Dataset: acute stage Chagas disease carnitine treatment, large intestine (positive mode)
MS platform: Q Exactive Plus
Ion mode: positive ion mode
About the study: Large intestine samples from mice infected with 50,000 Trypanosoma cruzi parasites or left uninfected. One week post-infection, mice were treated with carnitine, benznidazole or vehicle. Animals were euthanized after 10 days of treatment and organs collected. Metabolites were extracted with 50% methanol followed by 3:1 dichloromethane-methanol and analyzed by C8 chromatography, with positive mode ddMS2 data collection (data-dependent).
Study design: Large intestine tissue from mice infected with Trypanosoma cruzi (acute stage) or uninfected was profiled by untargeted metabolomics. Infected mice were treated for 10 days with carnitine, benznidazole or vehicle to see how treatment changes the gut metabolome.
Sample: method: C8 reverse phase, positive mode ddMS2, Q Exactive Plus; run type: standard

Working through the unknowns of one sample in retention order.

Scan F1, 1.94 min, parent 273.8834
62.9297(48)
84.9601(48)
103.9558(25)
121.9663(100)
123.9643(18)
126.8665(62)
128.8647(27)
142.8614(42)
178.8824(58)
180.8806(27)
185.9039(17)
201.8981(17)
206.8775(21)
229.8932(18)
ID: Likely inorganic or metal-containing ion.

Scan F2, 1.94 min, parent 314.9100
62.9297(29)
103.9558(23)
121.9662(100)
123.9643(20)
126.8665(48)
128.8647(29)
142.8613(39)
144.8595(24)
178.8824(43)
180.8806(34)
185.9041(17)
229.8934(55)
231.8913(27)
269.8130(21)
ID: Likely inorganic or metal-containing ion.

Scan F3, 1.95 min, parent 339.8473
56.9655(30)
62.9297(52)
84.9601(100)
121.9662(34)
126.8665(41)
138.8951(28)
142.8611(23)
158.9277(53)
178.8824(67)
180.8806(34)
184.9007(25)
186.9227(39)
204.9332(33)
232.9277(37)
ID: Likely inorganic or metal-containing ion.

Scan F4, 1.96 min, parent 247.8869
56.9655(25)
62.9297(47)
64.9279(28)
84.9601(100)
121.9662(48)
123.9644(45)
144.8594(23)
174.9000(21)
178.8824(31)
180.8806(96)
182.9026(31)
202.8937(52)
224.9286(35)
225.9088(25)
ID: Likely inorganic or metal-containing ion.

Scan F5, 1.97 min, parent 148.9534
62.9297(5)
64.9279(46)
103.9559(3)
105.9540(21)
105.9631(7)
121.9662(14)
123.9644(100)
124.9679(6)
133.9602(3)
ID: Likely inorganic or metal-containing ion.

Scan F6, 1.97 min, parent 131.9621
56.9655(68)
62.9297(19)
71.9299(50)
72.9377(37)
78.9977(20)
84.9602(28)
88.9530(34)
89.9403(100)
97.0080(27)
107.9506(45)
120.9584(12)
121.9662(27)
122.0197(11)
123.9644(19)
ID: Likely inorganic or metal-containing ion.

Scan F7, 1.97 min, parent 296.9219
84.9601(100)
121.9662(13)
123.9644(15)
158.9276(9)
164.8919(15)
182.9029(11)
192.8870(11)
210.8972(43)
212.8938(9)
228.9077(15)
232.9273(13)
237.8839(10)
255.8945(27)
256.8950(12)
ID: Likely inorganic or metal-containing ion.

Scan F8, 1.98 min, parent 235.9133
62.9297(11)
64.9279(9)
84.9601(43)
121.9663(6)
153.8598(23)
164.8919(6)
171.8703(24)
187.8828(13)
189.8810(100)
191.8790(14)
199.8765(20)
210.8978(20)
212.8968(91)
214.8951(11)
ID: Likely inorganic or metal-containing ion.

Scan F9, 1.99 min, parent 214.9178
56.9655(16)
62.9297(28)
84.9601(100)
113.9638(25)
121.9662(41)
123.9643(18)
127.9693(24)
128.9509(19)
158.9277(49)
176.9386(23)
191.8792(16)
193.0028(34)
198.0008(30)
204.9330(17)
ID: Likely inorganic or metal-containing ion.

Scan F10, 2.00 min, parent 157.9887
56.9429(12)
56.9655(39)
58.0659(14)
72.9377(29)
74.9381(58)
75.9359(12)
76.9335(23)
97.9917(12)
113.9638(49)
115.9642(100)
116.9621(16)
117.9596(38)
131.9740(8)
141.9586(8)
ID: Likely inorganic or metal-containing ion.

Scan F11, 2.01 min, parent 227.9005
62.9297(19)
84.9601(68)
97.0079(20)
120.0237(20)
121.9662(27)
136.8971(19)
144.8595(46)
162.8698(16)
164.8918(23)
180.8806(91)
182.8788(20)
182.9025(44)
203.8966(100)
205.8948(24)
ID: Likely inorganic or metal-containing ion.

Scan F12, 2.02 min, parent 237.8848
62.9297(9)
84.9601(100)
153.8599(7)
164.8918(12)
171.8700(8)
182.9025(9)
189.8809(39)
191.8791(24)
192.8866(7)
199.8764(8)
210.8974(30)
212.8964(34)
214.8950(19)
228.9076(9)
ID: Likely inorganic or metal-containing ion.

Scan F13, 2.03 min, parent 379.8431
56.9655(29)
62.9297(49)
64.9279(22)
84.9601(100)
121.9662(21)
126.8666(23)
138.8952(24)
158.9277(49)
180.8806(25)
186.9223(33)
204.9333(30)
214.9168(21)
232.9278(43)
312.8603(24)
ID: Likely inorganic or metal-containing ion.

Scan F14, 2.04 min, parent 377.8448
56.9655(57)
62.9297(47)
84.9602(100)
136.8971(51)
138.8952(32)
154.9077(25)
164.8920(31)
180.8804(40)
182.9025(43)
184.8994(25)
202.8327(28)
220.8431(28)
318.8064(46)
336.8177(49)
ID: Likely inorganic or metal-containing ion.

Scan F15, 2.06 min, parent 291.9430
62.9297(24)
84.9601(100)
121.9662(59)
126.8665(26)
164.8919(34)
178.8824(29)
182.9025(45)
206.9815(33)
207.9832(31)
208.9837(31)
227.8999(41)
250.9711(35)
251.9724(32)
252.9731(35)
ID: Likely inorganic or metal-containing ion.

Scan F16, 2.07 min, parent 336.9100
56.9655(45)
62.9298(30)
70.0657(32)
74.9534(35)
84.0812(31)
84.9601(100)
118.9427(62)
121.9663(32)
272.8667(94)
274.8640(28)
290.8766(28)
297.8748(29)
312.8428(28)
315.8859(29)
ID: By mass alone: 84.0812 C5H10N+, 70.0657 C4H8N+.

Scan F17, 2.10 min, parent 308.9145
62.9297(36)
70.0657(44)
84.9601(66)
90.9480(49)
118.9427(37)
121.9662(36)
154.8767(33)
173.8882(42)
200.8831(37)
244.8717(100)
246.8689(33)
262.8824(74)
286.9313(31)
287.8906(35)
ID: Likely inorganic or metal-containing ion.

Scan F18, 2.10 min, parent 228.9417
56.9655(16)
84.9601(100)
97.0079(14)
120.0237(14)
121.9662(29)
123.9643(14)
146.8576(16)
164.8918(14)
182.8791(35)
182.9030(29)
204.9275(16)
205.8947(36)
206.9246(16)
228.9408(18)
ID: Likely inorganic or metal-containing ion.

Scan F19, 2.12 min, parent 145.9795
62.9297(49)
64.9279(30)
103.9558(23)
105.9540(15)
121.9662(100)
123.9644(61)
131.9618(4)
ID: Likely inorganic or metal-containing ion.

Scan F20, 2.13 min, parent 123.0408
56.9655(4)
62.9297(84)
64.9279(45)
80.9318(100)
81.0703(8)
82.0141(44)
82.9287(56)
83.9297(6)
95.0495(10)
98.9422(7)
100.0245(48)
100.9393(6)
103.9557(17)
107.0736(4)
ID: Reads as magnesium adduct ion (MgC4H7N2O+). A better scan would help confirm this.

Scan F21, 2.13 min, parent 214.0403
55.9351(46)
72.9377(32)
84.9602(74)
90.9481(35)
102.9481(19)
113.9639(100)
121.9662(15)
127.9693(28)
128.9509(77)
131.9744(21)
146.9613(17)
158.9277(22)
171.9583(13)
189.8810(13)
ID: Likely inorganic or metal-containing ion.

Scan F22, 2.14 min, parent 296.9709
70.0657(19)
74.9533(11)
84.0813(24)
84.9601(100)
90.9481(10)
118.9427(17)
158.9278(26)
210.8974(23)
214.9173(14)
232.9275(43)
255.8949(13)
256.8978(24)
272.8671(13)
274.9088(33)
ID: Likely inorganic or metal-containing ion.

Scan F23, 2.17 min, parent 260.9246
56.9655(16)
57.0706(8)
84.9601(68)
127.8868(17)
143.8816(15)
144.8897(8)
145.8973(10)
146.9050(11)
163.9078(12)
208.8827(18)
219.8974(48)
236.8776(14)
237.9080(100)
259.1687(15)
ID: Likely inorganic or metal-containing ion.

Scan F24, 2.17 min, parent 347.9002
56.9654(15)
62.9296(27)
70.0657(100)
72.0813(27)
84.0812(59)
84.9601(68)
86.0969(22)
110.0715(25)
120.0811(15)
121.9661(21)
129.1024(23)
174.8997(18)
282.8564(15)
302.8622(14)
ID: Likely inorganic or metal-containing ion.

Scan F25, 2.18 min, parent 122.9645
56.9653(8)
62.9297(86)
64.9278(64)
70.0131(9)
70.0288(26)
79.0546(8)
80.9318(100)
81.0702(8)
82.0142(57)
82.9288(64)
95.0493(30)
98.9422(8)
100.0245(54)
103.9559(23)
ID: Unassigned.

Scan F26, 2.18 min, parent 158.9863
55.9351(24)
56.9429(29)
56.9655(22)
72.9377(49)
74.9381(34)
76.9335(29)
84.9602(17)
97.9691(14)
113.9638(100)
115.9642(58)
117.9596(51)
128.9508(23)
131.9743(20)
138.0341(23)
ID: Likely inorganic or metal-containing ion.

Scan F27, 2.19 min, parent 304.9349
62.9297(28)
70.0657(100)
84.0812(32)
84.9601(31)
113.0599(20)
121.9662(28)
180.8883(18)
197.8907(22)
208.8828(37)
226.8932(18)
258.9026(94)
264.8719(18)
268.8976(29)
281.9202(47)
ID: Likely inorganic or metal-containing ion.

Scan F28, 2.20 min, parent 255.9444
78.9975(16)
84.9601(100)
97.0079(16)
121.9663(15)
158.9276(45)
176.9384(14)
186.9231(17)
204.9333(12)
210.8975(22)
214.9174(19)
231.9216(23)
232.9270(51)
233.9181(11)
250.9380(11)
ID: Likely inorganic or metal-containing ion.

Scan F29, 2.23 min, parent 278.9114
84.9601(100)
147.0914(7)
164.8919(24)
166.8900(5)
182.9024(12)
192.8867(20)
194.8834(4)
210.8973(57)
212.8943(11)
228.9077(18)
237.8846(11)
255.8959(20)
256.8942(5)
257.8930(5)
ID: Likely inorganic or metal-containing ion.
